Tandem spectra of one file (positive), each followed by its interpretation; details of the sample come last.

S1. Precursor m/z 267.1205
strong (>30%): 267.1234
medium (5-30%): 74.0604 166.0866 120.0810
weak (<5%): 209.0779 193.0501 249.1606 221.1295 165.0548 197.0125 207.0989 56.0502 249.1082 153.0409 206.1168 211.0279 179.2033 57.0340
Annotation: Losses from the precursor: C2H4O2 to 207.0989. Fragments with one fitting formula: 120.0810 C8H10N+, 74.0604 C3H8NO+. Often a marker: 120.0810 (phenylalanine immonium); isomers are possible. No confident formula. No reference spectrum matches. RT = 1.0 min

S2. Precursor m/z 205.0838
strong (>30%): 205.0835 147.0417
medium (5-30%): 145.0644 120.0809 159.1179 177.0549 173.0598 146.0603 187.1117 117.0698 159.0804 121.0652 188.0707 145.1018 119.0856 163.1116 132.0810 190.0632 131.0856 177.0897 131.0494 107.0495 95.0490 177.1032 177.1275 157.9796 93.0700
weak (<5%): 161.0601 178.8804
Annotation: Losses from the precursor: CO to 177.0897. Fragments with one fitting formula: 132.0810 C9H10N+, 121.0652 C8H9O+, 119.0856 C9H11+, 107.0495 C7H7O+, 95.0490 C6H7O+, 93.0700 C7H9+. No confident formula. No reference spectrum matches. RT = 1.2 min

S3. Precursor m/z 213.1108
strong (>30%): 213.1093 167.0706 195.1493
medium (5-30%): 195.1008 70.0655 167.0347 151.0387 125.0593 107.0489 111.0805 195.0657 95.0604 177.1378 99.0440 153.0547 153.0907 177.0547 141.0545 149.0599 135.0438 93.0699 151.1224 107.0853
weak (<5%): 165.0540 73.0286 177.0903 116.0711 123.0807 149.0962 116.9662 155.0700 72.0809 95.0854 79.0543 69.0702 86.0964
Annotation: Losses from the precursor: H2O to 195.1008, C2H4O2 to 153.0907. Fragments with one fitting formula: 167.0706 C9H11O3+, 155.0700 C8H11O3+, 153.0547 C8H9O3+, 149.0962 C10H13O+, 141.0545 C7H9O3+, 123.0807 C8H11O+, 111.0805 C7H11O+, 107.0853 C8H11+, 107.0489 C7H7O+, 99.0440 C5H7O2+, 95.0854 C7H11+, 95.0604 C5H7N2+, 93.0699 C7H9+, 79.0543 C6H7+, 73.0286 C3H5O2+, 72.0809 C4H10N+, 70.0655 C4H8N+, 69.0702 C5H9+. Often a marker: 70.0655 (proline immonium); isomers are possible. No confident formula. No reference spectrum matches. RT = 1.2 min

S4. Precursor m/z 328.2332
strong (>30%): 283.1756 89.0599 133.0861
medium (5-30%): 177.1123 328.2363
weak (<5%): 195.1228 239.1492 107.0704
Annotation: Tentatively CCOCCOCCOCCOCCOCCOCCO (C14H30O7, [M+NH4]+). Likely class: Organooxygen compounds. Confidence 0.63. RT = 1.3 min.
Assigned peaks: 89.0599 C4H9O2+ | 133.0861 C6H13O3+ | 177.1123 C8H17O4+ | 283.1756 C12H27O7+ loss of C2H7N | 328.2363 precursor
Structure candidates for C14H30O7 [M+NH4]+, most likely first: CCOCCOCCOCCOCCOCCOCCO 0.63 | none of these 0.37

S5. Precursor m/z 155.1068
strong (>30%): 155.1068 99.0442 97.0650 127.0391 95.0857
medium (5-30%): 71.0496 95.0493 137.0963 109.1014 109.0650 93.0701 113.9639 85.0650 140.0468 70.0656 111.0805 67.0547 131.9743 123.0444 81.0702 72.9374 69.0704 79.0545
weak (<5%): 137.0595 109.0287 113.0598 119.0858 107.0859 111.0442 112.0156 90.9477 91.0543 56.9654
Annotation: Losses from the precursor: H2O to 137.0963, CH2O2 to 109.1014, C4H8 to 99.0442, C2H4O2 to 95.0857. Fragments with one fitting formula: 137.0963 C9H13O+, 111.0805 C7H11O+, 109.1014 C8H13+, 109.0650 C7H9O+, 99.0442 C5H7O2+, 97.0650 C6H9O+, 95.0857 C7H11+, 95.0493 C6H7O+, 93.0701 C7H9+, 85.0650 C5H9O+, 81.0702 C6H9+, 79.0545 C6H7+, 71.0496 C4H7O+, 69.0704 C5H9+, 67.0547 C5H7+. No confident formula. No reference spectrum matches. RT = 1.3 min

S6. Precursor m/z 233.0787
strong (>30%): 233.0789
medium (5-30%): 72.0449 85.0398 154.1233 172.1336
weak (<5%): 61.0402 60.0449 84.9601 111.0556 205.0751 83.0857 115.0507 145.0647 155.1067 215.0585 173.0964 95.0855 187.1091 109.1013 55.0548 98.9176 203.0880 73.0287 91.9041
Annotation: Fragments with one fitting formula: 115.0507 C4H7N2O2+, 111.0556 C5H7N2O+, 109.1013 C8H13+, 95.0855 C7H11+, 85.0398 C3H5N2O+, 83.0857 C6H11+, 73.0287 C3H5O2+, 72.0449 C3H6NO+, 60.0449 C2H6NO+, 55.0548 C4H7+. No confident formula. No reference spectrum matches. RT = 1.6 min

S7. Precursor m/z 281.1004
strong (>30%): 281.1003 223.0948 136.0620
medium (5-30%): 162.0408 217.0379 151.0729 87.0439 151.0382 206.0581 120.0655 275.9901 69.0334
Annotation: Fragments with one fitting formula: 162.0408 C6H4N5O+, 136.0620 C5H6N5+, 120.0655 C4H10NO3+, 87.0439 C4H7O2+, 69.0334 C4H5O+. Often a marker: 136.0620 (protonated adenine); isomers are possible. No confident formula. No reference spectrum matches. RT = 1.7 min

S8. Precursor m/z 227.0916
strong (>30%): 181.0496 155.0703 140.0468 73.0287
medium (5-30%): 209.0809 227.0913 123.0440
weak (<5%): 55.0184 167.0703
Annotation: [M+H]+ of C11H14O5, probably COc1cc(C(=O)CCO)cc(OC)c1O. Likely class: Organooxygen compounds. Confidence 0.73. RT = 2.2 min.
Assigned peaks: 55.0184 C3H3O+ | 73.0287 C3H5O2+ | 123.0440 C7H7O2+ | 140.0468 C7H8O3+• | 155.0703 C8H11O3+ (piece *c1cc(OC)c(O)c(OC)c1) | 181.0496 C9H9O4+ loss of C2H6O | 209.0809 C11H13O4+ loss of H2O | 227.0913 precursor
Structure candidates for C11H14O5 [M+H]+, most likely first: COc1cc(C(=O)CCO)cc(OC)c1O 0.73 | none of these 0.27

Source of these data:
Source: Homo sapiens
Instrument: Q Exactive
Study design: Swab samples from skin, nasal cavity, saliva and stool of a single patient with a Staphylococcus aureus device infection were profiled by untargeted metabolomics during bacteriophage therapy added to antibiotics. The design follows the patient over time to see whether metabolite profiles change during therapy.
Extract: methanol-water (4:1)
Treatment: bacteriophage therapy with antibiotics
Material: saliva swab
Clinical group: Staphylococcus aureus device infection
Method: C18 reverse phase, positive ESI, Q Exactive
Time: day 5
Study: Bacteriophage
